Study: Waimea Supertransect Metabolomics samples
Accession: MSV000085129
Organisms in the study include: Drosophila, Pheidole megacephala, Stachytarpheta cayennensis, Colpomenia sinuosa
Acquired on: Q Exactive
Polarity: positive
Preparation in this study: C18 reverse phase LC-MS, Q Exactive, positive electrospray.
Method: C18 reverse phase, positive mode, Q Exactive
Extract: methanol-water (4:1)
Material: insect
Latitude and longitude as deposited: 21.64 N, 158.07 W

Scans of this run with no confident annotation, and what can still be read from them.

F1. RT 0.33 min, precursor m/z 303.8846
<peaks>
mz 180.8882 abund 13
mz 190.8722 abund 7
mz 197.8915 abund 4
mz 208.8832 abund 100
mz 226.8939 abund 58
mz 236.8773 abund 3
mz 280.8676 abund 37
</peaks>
Likely inorganic or metal-containing ion.

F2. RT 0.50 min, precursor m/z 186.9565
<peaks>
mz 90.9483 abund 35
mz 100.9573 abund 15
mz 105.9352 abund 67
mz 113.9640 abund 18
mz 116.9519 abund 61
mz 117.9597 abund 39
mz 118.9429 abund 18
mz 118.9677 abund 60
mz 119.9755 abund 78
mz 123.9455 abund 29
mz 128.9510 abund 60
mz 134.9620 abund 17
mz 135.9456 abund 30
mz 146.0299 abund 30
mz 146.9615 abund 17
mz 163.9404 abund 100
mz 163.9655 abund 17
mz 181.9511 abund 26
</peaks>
Likely inorganic or metal-containing ion.

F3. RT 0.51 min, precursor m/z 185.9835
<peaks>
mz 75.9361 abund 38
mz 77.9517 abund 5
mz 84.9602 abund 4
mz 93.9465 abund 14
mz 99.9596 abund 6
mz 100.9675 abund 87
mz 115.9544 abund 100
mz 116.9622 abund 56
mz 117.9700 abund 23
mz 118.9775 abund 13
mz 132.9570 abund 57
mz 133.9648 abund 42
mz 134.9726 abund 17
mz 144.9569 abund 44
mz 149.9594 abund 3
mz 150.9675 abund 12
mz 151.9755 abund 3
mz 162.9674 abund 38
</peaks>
Likely inorganic or metal-containing ion.

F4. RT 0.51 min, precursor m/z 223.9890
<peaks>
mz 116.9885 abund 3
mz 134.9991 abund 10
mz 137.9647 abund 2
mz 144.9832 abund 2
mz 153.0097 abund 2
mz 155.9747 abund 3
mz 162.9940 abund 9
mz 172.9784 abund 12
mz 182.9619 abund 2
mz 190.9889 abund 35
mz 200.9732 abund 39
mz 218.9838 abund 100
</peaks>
Likely metal adduct ion.

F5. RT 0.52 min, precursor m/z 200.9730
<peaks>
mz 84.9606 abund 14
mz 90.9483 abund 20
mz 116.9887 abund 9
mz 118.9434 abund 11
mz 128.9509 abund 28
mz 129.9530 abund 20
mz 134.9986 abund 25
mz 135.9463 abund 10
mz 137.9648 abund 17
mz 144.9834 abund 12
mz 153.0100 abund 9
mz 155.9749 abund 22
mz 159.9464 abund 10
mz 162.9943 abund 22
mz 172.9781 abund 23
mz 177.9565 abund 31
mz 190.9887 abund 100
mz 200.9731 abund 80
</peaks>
Likely inorganic or metal-containing ion.

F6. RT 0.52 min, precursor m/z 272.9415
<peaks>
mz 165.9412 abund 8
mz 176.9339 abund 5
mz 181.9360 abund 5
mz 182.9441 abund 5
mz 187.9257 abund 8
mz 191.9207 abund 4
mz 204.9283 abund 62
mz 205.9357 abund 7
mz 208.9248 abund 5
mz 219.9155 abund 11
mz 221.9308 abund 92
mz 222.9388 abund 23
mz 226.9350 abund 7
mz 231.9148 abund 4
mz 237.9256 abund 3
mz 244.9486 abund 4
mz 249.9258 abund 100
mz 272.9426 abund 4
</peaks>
Likely inorganic or metal-containing ion.

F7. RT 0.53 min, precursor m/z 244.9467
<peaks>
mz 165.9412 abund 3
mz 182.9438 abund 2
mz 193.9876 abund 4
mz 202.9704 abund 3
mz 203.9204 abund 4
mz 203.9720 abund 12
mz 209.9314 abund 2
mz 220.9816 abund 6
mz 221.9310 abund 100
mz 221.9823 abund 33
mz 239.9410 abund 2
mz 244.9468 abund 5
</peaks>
Likely inorganic or metal-containing ion.

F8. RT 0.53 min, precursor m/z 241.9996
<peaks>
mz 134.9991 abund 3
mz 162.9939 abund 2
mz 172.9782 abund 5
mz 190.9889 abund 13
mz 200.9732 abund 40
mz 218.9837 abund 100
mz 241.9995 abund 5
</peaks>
Likely inorganic or metal-containing ion.
